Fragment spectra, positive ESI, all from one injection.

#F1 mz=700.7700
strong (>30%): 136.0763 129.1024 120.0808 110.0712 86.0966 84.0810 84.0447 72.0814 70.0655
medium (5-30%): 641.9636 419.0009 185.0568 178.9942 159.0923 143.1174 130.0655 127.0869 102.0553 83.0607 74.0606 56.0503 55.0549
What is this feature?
By mass alone: 120.0808 C8H10N+, 86.0966 C5H12N+, 84.0810 C5H10N+, 70.0655 C4H8N+. Possible markers: 120.0808 (phenylalanine immonium), 86.0966 (leucine or isoleucine immonium), 84.0810 (lysine or pipecolate immonium). Ranked ion formulas (unconfirmed): C49H98N+, score 0.56. Retention 267 s.

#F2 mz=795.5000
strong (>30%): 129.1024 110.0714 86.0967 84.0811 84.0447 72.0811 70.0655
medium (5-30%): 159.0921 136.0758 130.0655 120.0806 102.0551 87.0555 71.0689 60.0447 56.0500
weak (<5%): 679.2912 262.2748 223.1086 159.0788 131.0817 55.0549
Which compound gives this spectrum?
By mass alone: 129.1024 C6H13N2O+, 120.0806 C8H10N+, 110.0714 C5H8N3+, 86.0967 C5H12N+, 84.0811 C5H10N+, 84.0447 C4H6NO+, 72.0811 C4H10N+, 70.0655 C4H8N+. Possible markers: 120.0806 (phenylalanine immonium), 110.0714 (histidine immonium), 86.0967 (leucine or isoleucine immonium). Retention 270 s.

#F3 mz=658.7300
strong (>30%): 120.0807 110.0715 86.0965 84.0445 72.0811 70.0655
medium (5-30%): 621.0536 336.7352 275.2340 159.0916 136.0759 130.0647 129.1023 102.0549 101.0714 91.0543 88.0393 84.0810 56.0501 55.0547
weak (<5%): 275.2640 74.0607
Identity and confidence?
By mass alone: 120.0807 C8H10N+, 110.0715 C5H8N3+, 86.0965 C5H12N+, 84.0810 C5H10N+, 84.0445 C4H6NO+, 72.0811 C4H10N+, 70.0655 C4H8N+, 56.0501 C3H6N+. Possible markers: 120.0807 (phenylalanine immonium), 110.0715 (histidine immonium), 86.0965 (leucine or isoleucine immonium). Retention 280 s.

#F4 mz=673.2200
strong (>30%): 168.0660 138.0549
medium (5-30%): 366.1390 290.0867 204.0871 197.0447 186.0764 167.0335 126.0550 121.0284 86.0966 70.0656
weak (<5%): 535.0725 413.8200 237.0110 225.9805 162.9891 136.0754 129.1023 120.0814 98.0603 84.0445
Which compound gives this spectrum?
By mass alone: 168.0660 C8H10NO3+, 138.0549 C7H8NO2+, 126.0550 C6H8NO2+, 86.0966 C5H12N+, 70.0656 C4H8N+. Ranked ion formulas (unconfirmed): C27H37N4O16+, score 0.31. Retention 298 s.

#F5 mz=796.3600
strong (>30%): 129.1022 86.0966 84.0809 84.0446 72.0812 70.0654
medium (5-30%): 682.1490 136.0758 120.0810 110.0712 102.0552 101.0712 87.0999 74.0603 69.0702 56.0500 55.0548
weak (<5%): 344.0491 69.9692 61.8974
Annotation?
By mass alone: 136.0758 C8H10NO+, 129.1022 C6H13N2O+, 120.0810 C8H10N+, 86.0966 C5H12N+, 84.0809 C5H10N+, 84.0446 C4H6NO+, 72.0812 C4H10N+, 70.0654 C4H8N+. Possible markers: 136.0758 (tyrosine immonium), 120.0810 (phenylalanine immonium), 86.0966 (leucine or isoleucine immonium). Retention 301 s.

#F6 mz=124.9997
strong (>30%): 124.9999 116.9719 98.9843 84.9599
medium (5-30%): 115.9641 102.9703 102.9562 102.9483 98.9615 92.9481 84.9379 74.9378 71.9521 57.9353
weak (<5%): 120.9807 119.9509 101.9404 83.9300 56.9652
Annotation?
Ion formula C2H6O4P+; adduct and structure open. Possibly formed in the source. Much of the strong signal is not assigned to this ion. Retention 358 s.

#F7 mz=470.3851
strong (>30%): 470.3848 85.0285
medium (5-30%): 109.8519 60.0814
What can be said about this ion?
Best ion formula, uncertain: C27H52NO5+. This ion alone may not settle the call. Retention 407 s.

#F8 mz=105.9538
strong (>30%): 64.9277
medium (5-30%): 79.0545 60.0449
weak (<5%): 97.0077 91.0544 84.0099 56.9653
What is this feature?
Likely inorganic or metal-containing ion. Retention 419 s.

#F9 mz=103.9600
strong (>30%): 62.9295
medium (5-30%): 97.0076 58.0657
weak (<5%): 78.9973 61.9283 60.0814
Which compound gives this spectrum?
Likely inorganic or metal-containing ion. Retention 423 s.

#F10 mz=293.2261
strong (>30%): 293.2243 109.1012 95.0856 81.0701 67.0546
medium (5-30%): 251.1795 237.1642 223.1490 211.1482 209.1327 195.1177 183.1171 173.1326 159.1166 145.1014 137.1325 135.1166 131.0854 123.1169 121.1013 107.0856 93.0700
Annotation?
Precursor loses C3H6 to 251.1795, C4H8 to 237.1642. Ranked ion formulas (unconfirmed): C22H29+, score 0.86. If C22H29+: fragments: 95.0856 C7H11+, 81.0701 C6H9+. Retention 436 s.

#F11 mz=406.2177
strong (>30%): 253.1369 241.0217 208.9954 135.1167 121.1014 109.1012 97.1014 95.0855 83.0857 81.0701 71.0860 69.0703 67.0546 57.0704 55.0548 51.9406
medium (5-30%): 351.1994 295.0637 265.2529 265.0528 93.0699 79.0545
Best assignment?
By mass alone: 121.1014 C9H13+, 97.1014 C7H13+, 95.0855 C7H11+, 83.0857 C6H11+, 81.0701 C6H9+, 69.0703 C5H9+, 67.0546 C5H7+, 57.0704 C4H9+. Ranked ion formulas (unconfirmed): C29H28NO+, score 0.10. Retention 470 s.

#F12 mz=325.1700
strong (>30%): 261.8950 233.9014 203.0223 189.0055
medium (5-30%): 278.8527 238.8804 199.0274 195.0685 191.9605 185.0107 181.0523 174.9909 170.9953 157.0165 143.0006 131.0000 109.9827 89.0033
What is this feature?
Probably not a sample metabolite as such: calcium adduct ion, CaC11H31N3O3S+. Retention 482 s.

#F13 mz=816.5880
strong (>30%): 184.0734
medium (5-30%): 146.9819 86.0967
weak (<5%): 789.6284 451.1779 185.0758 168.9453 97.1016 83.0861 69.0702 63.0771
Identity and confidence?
Best ion formula, uncertain: C46H84NNaO7P+. Class: Glycerophospholipids. Retention 493 s.

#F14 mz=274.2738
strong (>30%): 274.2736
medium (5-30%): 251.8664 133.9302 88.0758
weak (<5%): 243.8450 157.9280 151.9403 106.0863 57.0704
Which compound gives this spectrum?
Ion formula C16H36NO2+; adduct and structure open. Retention 514 s.

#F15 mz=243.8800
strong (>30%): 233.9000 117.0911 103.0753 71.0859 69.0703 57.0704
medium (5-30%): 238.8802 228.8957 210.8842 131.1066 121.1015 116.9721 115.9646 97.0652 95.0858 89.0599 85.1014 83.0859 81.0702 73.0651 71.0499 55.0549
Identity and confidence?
Likely inorganic or metal-containing ion. This scan alone may not settle the call. Retention 519 s.

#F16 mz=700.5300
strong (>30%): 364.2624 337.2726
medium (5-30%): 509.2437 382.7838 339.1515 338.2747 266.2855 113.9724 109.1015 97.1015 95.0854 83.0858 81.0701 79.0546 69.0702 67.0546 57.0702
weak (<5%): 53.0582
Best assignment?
Ion formula C39H75NO7P+; adduct and structure open. Retention 529 s.

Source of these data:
Organism or sample type: Mus musculus
Mass spectrometer: Q Exactive
Extract: methanol-water (1:1)
Material: kidney
Sex: female
Method: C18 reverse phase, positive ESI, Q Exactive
Project: ABX 3D Mouse Plates 17-21
Tags: Antibiotics, mouse models
Accession: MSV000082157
